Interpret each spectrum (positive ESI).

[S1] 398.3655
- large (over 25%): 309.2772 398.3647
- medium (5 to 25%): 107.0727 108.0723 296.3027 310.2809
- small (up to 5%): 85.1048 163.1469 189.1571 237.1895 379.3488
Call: Ion formula probably C24H48NO3+. A better scan would help confirm this. tR 397 s.
Peak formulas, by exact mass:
  163.1469: C12H19+
  309.2772: C20H37O2+
  398.3647: C24H48NO3+ (precursor)
Ranked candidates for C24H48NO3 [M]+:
  CCCCCCCCC=CCCCCCCCC(=O)OCC[N+](C)(C)CCO: 0.36
  none of these: 0.64

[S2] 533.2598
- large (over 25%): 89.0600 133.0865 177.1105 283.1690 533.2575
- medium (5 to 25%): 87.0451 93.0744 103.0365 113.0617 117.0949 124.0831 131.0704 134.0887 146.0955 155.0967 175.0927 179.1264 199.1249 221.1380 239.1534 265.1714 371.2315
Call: By mass alone: 89.0600 C4H9O2+, 87.0451 C4H7O2+. No confident formula. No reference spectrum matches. tR 229 s.

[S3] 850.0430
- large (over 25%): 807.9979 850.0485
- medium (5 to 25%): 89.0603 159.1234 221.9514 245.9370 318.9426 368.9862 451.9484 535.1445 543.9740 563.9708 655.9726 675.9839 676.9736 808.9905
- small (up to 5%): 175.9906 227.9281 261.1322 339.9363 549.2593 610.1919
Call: Mass differences fit C3H6 to 807.9979. By mass alone: 89.0603 C4H9O2+. No confident formula. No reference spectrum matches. tR 165 s.

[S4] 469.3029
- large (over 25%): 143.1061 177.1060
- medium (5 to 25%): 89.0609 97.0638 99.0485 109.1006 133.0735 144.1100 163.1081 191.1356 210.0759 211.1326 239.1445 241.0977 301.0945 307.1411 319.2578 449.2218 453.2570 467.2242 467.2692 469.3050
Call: Ion formula probably C22H45O10+. A better scan would help confirm this. tR 256 s.

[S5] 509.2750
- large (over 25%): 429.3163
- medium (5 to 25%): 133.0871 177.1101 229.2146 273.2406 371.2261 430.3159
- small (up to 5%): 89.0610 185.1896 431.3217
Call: [M+Na]+ of C22H46O9S; a weak lead is C12-alkyl-5-ethoxy-sulfate, CCCCCCCCCCCCOCCOCCOCCOCCOCCOS(=O)(=O)O or something close to it. Likely class: Organic sulfuric acids and derivatives. tR 356 s.
Peak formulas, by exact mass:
  185.1896: C12H25O+
  229.2146: C14H29O2+
  273.2406: C16H33O3+
  429.3163: C22H46NaO6+
Ranked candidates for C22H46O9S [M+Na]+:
  C12-alkyl-5-ethoxy-sulfate, CCCCCCCCCCCCOCCOCCOCCOCCOCCOS(=O)(=O)O: 0.63
  none of these: 0.37

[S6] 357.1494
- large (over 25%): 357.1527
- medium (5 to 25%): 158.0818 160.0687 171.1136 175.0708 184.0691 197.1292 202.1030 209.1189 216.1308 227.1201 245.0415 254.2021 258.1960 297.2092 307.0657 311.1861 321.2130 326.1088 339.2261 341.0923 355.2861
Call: Mass differences fit CH5N to 326.1088, C2H8NO4P to 216.1308. No confident formula. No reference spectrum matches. tR 213 s.

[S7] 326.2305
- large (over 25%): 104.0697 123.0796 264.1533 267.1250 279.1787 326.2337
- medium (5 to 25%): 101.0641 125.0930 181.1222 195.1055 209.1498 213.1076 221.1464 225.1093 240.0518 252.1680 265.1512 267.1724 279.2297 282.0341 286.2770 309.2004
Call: Ion formula probably C18H32NO4+. A better scan would help confirm this. Much of the strong signal is not assigned to this ion. tR 226 s.

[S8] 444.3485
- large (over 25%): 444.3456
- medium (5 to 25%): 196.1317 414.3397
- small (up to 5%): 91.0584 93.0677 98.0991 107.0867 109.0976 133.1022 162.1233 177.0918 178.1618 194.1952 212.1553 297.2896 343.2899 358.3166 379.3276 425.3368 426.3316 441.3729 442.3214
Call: Ion formula probably C28H46NO3+. A better scan would help confirm this. tR 473 s.

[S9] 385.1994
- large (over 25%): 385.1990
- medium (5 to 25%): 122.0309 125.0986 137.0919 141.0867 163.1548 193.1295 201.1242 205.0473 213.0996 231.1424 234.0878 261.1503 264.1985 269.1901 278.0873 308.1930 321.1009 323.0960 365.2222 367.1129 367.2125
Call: Ion formula probably C21H30NaO5+. Another ion of the same compound would help confirm this. tR 253 s.

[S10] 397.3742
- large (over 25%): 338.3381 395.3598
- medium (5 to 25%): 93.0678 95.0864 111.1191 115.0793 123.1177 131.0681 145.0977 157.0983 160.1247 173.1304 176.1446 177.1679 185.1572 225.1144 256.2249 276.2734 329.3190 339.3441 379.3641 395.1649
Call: Mass differences fit H2O to 379.3641. By mass alone: 123.1177 C9H15+, 95.0864 C7H11+. No confident formula. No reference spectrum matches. tR 505 s.

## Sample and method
Sample origin: Homo sapiens
Instrument: maXis
Preparation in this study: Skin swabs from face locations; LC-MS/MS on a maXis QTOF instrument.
Treatment: Colgate facial cleanser
Material: facial skin swab
Time: day 14, 4 hours after use
Data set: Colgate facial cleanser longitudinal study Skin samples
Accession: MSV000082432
